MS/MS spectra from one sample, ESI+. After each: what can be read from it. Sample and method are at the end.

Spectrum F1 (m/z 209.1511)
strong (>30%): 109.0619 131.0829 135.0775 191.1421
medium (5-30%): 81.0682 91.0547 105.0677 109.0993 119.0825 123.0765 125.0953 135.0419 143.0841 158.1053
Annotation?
C13H21O2+; most likely C13H20O2 as [M+H]+. No structure assigned. Estimated probability 0.83. Retention 4.6 min.
Peak assignments: m/z 191.1421 C13H19O+ loss of H2O; m/z 143.0841 C11H11+ loss of C2H10O2; m/z 135.0775 C9H11O+ loss of C4H10O; m/z 131.0829 C10H11+ loss of C3H10O2; m/z 125.0953 C8H13O+ loss of C5H8O; m/z 119.0825 C9H11+ loss of C4H10O2; m/z 109.0993 C8H13+; m/z 109.0619 C7H9O+; m/z 105.0677 C8H9+; m/z 91.0547 C7H7+; m/z 81.0682 C6H9+

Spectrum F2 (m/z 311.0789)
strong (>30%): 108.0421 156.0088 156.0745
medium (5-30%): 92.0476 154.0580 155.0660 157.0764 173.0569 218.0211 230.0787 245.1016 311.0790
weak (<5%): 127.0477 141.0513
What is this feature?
[M+H]+ of C12H14N4O4S, probably Sulfadimethoxine, COc1cc(NS(=O)(=O)c2ccc(N)cc2)nc(OC)n1. Likely class: Benzene and substituted derivatives. Estimated probability 0.79. Retention 4.4 min.
Possible structures for C12H14N4O4S [M+H]+ (probability): Sulfadimethoxine, COc1cc(NS(=O)(=O)c2ccc(N)cc2)nc(OC)n1: 79%; sulphamoprine, COc1cc(OC)nc(NS(=O)(=O)c2ccc(N)cc2)n1: 9%; Sulfadoxine, COc1ncnc(NS(=O)(=O)c2ccc(N)cc2)c1OC: 5%; something else: 7%
Peak assignments: m/z 311.0790 precursor; m/z 245.1016 C12H13N4O2+ loss of H2O2S; m/z 218.0211 C6H8N3O4S+ loss of C6H7N; m/z 156.0745 C6H10N3O2+; m/z 156.0088 C6H6NO2S+; m/z 154.0580 C6H8N3O2+; m/z 127.0477 C5H7N2O2+; m/z 92.0476 C6H6N+

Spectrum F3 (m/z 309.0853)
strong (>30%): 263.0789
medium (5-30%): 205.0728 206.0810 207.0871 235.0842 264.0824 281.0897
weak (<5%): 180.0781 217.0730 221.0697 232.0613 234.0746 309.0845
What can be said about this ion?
[M+H]+ of C17H12N2O4, probably Flazin, O=C(O)c1cc2c([nH]c3ccccc32)c(-c2ccc(CO)o2)n1. Likely class: Harmala alkaloids. Estimated probability 0.81. Retention 4.6 min.
Possible structures for C17H12N2O4 [M+H]+ (probability): Flazin, O=C(O)c1cc2c([nH]c3ccccc32)c(-c2ccc(CO)o2)n1: 81%; something else: 19%
Peak assignments: m/z 309.0845 precursor; m/z 281.0897 C16H13N2O3+ loss of CO; m/z 263.0789 C16H11N2O2+ loss of CH2O2; m/z 235.0842 C15H11N2O+ loss of C2H2O3; m/z 205.0728 C14H9N2+; m/z 180.0781 C13H10N+

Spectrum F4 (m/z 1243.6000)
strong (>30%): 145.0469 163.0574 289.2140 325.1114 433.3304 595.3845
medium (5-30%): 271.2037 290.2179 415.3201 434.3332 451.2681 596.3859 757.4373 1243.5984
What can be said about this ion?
[M+H]+ of C57H94O29; a weak lead is CC1CCC2(OC1)OC1CC3C4CCC5CC(OC6OC(CO)C(O)C(OC7OC(CO)C(OC8OC(CO)C(O)C(OC9OC(CO)C(O)C(O)C9O)C8OC8OC(CO)C(O)C(O)C8O)C(O)C7O)C6O)C(O)CC5(C)C4CCC3(C)C1C2C or something close to it. Likely class: Steroids and steroid derivatives. Estimated probability 0.52. Retention 4.2 min.
Peak assignments: m/z 451.2681 C25H39O7+; m/z 433.3304 C27H45O4+; m/z 415.3201 C27H43O3+; m/z 325.1114 C12H21O10+; m/z 289.2140 C19H29O2+; m/z 271.2037 C19H27O+; m/z 163.0574 C6H11O5+; m/z 145.0469 C6H9O4+

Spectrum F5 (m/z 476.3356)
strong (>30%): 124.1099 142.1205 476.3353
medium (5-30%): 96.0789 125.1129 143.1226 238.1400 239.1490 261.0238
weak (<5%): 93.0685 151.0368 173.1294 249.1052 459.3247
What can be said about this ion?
C28H46NO5+; most likely C28H45NO5 as [M+H]+. No structure assigned. Estimated probability 0.73. Retention 4.7 min.
Peak assignments: m/z 476.3353 precursor; m/z 238.1400 C13H20NO3+; m/z 142.1205 C8H16NO+; m/z 124.1099 C8H14N+; m/z 96.0789 C6H10N+; m/z 93.0685 C7H9+

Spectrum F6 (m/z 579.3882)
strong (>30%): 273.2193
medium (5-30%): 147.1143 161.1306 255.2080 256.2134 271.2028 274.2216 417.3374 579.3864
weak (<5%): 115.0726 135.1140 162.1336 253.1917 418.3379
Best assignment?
[M+H]+ of C33H54O8; probably Timosaponin a1, CC1CCC2(OC1)OC1CC3C4CCC5CC(OC6OC(CO)C(O)C(O)C6O)CCC5(C)C4CCC3(C)C1C2C or a near isomer. Estimated probability 0.71. Retention 4.5 min.
Possible structures (probability): Timosaponin a1, CC1CCC2(OC1)OC1CC3C4CCC5CC(OC6OC(CO)C(O)C(O)C6O)CCC5(C)C4CCC3(C)C1C2C as [M+H]+: 20%; Asparagoside B, CC(CCC1(O)OC2CC3C4CCC5CC(O)CCC5(C)C4CCC3(C)C2C1C)COC1OC(CO)C(O)C(O)C1O as [M+H-H2O]+: 7%; something else: 73%
Peak assignments: m/z 579.3864 precursor; m/z 273.2193 C19H29O+; m/z 271.2028 C19H27O+; m/z 255.2080 C19H27+; m/z 161.1306 C12H17+; m/z 147.1143 C11H15+; m/z 115.0726 C6H11O2+

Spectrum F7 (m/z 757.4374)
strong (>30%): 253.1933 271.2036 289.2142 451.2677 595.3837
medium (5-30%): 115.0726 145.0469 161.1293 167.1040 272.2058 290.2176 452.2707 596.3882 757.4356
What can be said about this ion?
Ion formula C39H65O14+; adduct and structure open. Likely class: Steroids and steroid derivatives. A better scan would help confirm this. Estimated probability 0.91. Retention 4.2 min.
Peak assignments: m/z 757.4356 precursor; m/z 595.3837 C33H55O9+; m/z 451.2677 C25H39O7+; m/z 289.2142 C19H29O2+; m/z 271.2036 C19H27O+; m/z 253.1933 C19H25+; m/z 167.1040 C10H15O2+; m/z 161.1293 C12H17+; m/z 145.0469 C6H9O4+; m/z 115.0726 C6H11O2+

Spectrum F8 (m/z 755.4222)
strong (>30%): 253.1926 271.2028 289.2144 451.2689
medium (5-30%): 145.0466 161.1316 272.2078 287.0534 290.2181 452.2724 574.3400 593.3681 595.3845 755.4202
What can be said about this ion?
Ion formula probably C39H63O14+. Estimated probability 0.90. Retention 4.2 min.
Peak assignments: m/z 755.4202 precursor; m/z 595.3845 C33H55O9+; m/z 593.3681 C33H53O9+; m/z 451.2689 C25H39O7+; m/z 289.2144 C19H29O2+; m/z 287.0534 C15H11O6+; m/z 271.2028 C19H27O+; m/z 253.1926 C19H25+; m/z 161.1316 C12H17+; m/z 145.0466 C6H9O4+

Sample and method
Source given for the study: food metagenome
MS platform: maXis
Run details: food category: food_source_plant; method: C18 reverse phase UHPLC, ESI positive, Bruker maXis impact HD; material: paprika_ground; setting: solid material, frozen; extract: ethanol-water (19:1)
Data set: GFOP - Food - Beverage - Data set 1
Accession: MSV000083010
